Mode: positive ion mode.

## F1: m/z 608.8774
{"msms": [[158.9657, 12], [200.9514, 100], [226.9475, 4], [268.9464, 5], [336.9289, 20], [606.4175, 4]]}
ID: Reads as inorganic or metal-containing ion. Retention 409 s.

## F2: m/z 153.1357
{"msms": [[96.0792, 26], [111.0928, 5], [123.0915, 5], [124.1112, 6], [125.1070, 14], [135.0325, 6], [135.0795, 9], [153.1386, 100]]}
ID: Ion formula probably C9H17N2+. Retention 394 s.

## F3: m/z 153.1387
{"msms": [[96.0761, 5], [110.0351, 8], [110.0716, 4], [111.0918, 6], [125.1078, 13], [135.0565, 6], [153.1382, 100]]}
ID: The ion is C9H17N2+. Retention 398 s.

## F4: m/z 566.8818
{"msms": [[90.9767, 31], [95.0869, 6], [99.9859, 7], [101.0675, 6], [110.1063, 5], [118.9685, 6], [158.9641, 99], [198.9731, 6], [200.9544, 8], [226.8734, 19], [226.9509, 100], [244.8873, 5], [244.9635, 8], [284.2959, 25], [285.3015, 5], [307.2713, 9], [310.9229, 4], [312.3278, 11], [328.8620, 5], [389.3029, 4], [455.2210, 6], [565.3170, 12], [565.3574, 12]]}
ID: Reads as inorganic or metal-containing ion. Retention 407 s.

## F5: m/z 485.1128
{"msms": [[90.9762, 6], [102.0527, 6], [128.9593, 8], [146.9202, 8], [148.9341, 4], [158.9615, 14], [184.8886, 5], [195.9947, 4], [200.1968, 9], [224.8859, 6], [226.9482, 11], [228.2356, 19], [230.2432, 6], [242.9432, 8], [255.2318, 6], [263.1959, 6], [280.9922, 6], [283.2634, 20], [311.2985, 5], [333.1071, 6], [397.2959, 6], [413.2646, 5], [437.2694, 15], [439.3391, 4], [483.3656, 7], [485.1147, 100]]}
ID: The ion is C23H21F3N2NaO3S+. This ion alone may not settle the call. Retention 408 s.

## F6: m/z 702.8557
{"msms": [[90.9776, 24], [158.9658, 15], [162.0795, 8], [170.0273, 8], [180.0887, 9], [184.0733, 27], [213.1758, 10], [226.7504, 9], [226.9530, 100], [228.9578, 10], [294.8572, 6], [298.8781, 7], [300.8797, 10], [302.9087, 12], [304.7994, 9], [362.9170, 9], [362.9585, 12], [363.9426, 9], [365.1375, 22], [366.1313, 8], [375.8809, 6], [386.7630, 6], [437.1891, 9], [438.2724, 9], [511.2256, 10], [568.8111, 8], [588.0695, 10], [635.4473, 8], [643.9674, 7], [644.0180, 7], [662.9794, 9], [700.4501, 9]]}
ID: Probably not a sample metabolite as such: salt cluster ion, C7H14O21P2Na9+. This scan alone may not settle the call. Retention 384 s.

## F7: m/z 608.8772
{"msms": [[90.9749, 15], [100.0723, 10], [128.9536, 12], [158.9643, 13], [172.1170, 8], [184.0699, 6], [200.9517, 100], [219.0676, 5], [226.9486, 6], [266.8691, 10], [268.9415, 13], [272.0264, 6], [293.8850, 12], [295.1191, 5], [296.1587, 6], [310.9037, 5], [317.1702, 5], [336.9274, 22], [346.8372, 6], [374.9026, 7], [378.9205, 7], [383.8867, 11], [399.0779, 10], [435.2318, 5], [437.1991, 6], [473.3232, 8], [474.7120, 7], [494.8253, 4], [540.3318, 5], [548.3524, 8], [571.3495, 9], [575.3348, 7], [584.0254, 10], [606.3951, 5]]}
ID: Reads as inorganic or metal-containing ion. This scan alone may not settle the call. Retention 388 s.

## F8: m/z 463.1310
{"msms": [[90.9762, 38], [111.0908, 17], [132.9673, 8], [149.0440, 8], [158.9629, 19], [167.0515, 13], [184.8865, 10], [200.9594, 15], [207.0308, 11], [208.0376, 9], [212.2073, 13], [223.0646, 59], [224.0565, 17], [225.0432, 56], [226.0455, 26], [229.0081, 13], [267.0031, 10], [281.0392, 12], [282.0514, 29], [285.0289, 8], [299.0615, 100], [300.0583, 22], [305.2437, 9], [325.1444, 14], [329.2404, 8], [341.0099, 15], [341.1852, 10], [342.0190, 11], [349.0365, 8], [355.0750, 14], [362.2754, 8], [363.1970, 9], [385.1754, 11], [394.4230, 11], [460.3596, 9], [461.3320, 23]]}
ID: Ion formula probably C23H22F3N2O3S+. Retention 409 s.
Annotated peaks: 111.0908 C6H11N2+ | 149.0440 C6H10FOS+ | 207.0308 C5H10F3O3S+ | 208.0376 C11H5F3N+ | 224.0565 C8H12F2NO2S+ | 282.0514 C17H7F3N+ | 299.0615 C16H9F2N2O2+ | 300.0583 C17H10F2O3+• | 355.0750 C21H14F3S+

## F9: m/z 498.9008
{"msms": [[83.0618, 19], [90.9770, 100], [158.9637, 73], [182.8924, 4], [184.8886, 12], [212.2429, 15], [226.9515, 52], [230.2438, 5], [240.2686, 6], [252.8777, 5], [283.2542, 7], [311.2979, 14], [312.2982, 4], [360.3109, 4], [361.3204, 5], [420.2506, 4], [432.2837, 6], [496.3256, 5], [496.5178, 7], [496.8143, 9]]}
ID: Reads as inorganic or metal-containing ion. Retention 409 s.

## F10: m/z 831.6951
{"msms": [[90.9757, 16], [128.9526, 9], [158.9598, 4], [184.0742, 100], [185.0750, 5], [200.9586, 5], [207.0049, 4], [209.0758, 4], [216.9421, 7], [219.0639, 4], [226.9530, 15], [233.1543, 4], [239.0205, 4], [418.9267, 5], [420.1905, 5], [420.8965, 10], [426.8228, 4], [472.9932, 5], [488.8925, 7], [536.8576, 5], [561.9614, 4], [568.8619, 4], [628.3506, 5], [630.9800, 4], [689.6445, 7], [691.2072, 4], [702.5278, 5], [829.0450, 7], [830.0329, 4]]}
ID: Probably SM 42:1;O3, C47H95N2O7P, as [M+H]+. Retention 381 s.
Annotated peaks: 158.9598 C3N2O4P+ | 184.0742 C5H15NO4P+ | 207.0049 C6H8O6P+ | 233.1543 C15H21O2+

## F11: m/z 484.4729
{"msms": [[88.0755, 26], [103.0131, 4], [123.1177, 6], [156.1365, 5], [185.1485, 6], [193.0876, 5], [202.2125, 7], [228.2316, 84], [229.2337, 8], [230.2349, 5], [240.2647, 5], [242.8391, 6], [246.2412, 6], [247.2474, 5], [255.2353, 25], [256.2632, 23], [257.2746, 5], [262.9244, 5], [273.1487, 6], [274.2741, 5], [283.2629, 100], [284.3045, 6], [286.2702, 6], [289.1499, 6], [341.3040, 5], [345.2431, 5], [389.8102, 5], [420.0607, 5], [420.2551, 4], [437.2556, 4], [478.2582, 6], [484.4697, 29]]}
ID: Ion formula probably C30H62NO3+. Retention 397 s.
Candidates for C30H61NO3 [M+H]+, with the chance of each: CCCCCCCCCCCCCCCC(=O)OCCN(CCO)CCCCCCCCCC (in silico) (10%) | something else (90%)
Annotated peaks: 88.0755 C4H10NO+ | 123.1177 C9H15+ | 228.2316 C14H30NO+ | 246.2412 C14H32NO2+ | 256.2632 C16H34NO+ | 274.2741 C16H36NO2+ | 283.2629 C18H35O2+ | 341.3040 C21H41O3+ | 484.4697 precursor

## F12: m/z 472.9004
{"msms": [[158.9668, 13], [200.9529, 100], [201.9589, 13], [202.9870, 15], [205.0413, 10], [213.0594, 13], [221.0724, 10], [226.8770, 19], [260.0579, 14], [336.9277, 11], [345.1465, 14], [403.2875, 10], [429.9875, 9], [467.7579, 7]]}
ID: Reads as inorganic or metal-containing ion. Retention 404 s.

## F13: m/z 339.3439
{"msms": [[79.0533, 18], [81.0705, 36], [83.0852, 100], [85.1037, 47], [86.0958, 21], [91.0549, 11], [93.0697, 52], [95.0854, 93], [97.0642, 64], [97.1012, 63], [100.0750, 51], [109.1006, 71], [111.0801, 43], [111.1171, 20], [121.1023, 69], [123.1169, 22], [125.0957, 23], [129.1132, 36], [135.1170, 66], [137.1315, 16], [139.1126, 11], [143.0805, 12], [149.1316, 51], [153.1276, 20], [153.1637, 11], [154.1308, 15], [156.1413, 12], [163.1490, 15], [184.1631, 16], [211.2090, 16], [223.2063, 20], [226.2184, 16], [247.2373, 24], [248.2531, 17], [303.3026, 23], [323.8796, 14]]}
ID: A weak lead: FA 22:1 amide, C22H43NO, [M+H]+. The selected precursor is its M+1 isotope peak. Retention 385 s.

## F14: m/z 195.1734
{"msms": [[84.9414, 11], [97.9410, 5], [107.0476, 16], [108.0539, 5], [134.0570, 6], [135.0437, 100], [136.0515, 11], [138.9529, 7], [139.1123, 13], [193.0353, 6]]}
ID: The ion is C13H23O+. This scan alone may not settle the call. Much of the strong signal is not assigned to this ion. Retention 367 s.

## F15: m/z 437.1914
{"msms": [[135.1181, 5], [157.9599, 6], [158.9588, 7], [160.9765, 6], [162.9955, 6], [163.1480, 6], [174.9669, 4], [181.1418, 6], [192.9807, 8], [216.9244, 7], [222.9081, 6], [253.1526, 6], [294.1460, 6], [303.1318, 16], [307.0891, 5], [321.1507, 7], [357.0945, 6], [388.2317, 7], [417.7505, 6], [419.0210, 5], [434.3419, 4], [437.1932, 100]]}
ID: Ion formula probably C24H30NaO6+. This scan alone may not settle the call. Retention 368 s.

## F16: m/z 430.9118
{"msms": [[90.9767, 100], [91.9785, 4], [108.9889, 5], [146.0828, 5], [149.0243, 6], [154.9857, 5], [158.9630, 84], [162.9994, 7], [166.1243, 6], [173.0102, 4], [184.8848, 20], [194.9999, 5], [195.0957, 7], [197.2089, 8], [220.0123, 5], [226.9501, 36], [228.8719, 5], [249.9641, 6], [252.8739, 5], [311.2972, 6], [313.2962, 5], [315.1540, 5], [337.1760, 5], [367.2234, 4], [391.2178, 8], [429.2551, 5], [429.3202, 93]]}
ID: Reads as inorganic or metal-containing ion. Retention 405 s.

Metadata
Instrument: maXis
Preparation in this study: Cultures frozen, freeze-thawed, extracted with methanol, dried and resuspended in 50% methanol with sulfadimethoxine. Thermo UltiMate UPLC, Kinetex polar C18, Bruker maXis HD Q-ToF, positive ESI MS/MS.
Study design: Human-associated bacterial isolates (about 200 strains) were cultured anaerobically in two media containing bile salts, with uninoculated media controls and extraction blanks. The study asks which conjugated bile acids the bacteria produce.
Time: 72 h anaerobic incubation
Medium: fecal culture medium with bile salts
Run type: medium control
Extract: methanol
Strain: Propionibacterium acnes HL037PA1
Method: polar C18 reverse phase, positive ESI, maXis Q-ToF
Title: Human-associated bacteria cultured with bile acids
